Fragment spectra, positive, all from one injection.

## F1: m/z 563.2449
563.246, 999 "C24H44KO12+ precursor" / 103.076, 69 "C5H11O2+" / 147.101, 30 "C7H15O3+" / 123.093, 12 / 89.061, 9 / 104.080, 8 / 155.071, 7
-> Likely formula C24H44O12 ([M+K]+, ion C24H44KO12+). This ion alone may not settle the call. Confidence 0.80. It comes off at 3.5 min.

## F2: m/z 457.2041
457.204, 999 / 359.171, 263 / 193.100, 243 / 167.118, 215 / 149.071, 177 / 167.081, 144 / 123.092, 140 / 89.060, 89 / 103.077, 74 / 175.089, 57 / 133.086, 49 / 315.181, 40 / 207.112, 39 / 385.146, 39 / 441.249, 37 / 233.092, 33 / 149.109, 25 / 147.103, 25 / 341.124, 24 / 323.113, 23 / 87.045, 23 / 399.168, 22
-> The ion is C20H34NaO10+. This ion alone may not settle the call. It comes off at 3.6 min.

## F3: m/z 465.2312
155.070, 999 / 433.206, 514 "C20H33O10+" / 217.107, 367 "C10H17O5+" / 173.081, 311 "C8H13O4+" / 111.044, 295 "C6H7O2+" / 187.096, 241 "C9H15O4+" / 129.055, 125 "C6H9O3+" / 161.081, 99 "C7H13O4+" / 434.210, 91 / 156.073, 89 / 83.050, 87 "C5H7O+" / 156.174, 79 / 143.070, 79 "C7H11O3+" / 115.075, 77 "C6H11O2+" / 389.180, 73 "C18H29O9+" / 261.133, 65 "C12H21O6+" / 101.060, 65 "C5H9O2+" / 184.047, 61 / 249.062, 43 "C9H13O8+" / 218.110, 42 / 250.062, 40 / 199.096, 38
-> Likely formula C21H36O11 ([M+H]+, ion C21H37O11+). Likely class: Carboxylic acids and derivatives. Confidence 0.89. It comes off at 4.0 min.

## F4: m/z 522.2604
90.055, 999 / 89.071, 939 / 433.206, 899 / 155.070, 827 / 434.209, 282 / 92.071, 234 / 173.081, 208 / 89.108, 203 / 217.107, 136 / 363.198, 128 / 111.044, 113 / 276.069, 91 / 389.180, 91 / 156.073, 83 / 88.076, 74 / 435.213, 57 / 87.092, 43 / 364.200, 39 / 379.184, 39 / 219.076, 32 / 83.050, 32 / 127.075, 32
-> Low-mass fragments fit 92.071 C3H10NO2+, 90.055 C3H8NO2+, 89.108 C4H13N2+, 89.071 C3H9N2O+, 88.076 C4H10NO+. No formula scored well. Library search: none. It comes off at 4.0 min.

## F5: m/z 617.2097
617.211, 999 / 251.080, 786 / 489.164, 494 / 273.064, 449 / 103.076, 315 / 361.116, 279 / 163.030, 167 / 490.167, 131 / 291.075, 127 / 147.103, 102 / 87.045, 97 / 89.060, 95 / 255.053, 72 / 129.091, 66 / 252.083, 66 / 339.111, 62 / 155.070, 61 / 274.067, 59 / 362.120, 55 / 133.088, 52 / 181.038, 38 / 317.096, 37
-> Low-mass fragments fit 103.076 C5H11O2+, 89.060 C4H9O2+, 87.045 C4H7O2+. No formula scored well. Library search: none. It comes off at 4.1 min.

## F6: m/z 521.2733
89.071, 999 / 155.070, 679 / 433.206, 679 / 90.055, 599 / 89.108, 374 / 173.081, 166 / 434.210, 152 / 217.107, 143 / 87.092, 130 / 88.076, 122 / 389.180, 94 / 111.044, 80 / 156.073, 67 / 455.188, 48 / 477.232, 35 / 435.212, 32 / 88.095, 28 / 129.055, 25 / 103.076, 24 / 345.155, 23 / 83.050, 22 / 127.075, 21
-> Low-mass fragments fit 90.055 C3H8NO2+, 89.108 C4H13N2+, 89.071 C3H9N2O+, 88.076 C4H10NO+, 87.092 C4H11N2+. No formula scored well. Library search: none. It comes off at 4.1 min.

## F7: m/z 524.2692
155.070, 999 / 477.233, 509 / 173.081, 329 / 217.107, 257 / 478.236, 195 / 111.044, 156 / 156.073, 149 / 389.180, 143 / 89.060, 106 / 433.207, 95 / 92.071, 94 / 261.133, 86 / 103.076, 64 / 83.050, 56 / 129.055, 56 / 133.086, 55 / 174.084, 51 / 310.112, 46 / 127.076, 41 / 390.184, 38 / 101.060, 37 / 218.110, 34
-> Low-mass fragments fit 103.076 C5H11O2+, 92.071 C3H10NO2+, 89.060 C4H9O2+, 83.050 C5H7O+. No formula scored well. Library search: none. It comes off at 4.2 min.

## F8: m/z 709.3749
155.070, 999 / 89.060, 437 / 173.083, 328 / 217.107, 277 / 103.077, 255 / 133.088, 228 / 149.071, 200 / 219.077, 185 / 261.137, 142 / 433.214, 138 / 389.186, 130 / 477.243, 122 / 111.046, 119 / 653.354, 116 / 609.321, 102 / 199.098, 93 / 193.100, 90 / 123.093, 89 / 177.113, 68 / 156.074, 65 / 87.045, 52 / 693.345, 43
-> Low-mass fragments fit 89.060 C4H9O2+, 87.045 C4H7O2+. No formula scored well. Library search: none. It comes off at 4.3 min.

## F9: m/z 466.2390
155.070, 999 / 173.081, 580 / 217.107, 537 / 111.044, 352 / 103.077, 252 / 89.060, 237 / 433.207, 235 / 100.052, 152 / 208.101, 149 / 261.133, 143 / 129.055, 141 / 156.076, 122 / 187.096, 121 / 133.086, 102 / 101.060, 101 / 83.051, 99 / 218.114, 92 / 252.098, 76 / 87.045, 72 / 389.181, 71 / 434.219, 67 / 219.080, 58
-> Low-mass fragments fit 111.044 C6H7O2+, 101.060 C5H9O2+, 89.060 C4H9O2+. No formula scored well. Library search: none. It comes off at 4.3 min.

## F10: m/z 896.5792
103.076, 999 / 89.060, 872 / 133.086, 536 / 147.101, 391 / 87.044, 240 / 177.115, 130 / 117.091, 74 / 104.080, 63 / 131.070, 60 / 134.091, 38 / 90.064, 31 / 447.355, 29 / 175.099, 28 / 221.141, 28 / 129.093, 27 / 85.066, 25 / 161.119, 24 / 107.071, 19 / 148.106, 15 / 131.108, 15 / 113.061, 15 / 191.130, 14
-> Low-mass fragments fit 103.076 C5H11O2+, 89.060 C4H9O2+, 87.044 C4H7O2+. No formula scored well. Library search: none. It comes off at 4.6 min.

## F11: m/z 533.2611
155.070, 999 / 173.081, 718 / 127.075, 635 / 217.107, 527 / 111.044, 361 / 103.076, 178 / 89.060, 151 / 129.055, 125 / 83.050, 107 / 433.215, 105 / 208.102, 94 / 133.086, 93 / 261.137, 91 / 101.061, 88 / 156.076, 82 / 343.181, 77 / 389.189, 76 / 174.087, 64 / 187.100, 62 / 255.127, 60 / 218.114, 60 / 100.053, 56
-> Low-mass fragments fit 111.044 C6H7O2+, 103.076 C5H11O2+, 89.060 C4H9O2+, 83.050 C5H7O+. No formula scored well. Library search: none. It comes off at 4.9 min.

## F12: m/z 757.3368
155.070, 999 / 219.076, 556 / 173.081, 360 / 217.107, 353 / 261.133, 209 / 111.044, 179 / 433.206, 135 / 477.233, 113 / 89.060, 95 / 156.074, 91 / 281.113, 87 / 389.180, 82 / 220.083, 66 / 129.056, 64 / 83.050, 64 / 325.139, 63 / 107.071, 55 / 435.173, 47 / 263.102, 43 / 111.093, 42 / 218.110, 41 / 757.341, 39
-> Low-mass fragments fit 111.044 C6H7O2+, 107.071 C4H11O3+, 89.060 C4H9O2+. No formula scored well. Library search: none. It comes off at 4.9 min.

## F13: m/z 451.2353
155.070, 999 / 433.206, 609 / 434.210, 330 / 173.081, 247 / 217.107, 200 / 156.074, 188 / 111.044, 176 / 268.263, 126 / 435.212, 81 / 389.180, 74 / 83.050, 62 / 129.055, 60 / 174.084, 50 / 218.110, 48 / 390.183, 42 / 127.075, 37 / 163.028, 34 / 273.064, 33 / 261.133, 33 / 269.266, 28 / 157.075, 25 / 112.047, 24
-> Likely formula C20H32O10 ([M+NH4]+, ion C20H36NO10+). The selected precursor is its M+1 isotope peak. Confidence 0.90. It comes off at 5.2 min.

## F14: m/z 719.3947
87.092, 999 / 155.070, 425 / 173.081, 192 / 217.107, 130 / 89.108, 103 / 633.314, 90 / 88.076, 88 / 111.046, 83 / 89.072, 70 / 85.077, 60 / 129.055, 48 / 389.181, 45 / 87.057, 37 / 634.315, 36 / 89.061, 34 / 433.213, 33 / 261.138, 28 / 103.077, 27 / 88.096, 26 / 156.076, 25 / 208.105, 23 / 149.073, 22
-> Low-mass fragments fit 89.108 C4H13N2+, 88.076 C4H10NO+, 87.092 C4H11N2+, 85.077 C4H9N2+. No formula scored well. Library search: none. It comes off at 5.4 min.

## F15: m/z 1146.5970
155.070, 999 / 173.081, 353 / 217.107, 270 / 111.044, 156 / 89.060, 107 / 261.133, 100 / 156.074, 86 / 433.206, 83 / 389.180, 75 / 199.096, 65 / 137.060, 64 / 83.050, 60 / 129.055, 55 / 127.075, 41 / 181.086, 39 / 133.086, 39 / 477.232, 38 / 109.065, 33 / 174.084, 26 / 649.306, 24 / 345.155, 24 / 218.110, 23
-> Low-mass fragments fit 89.060 C4H9O2+, 83.050 C5H7O+. No formula scored well. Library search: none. It comes off at 5.5 min.

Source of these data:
Species: Homo sapiens
Instrument: Q Exactive
Preparation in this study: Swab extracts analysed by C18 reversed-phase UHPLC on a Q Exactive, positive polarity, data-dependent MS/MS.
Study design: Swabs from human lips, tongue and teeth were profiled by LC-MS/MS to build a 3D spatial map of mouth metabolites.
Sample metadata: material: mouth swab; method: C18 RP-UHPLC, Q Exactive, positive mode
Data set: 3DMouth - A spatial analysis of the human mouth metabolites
Keywords: Human, Swab, Mouth, Teeth
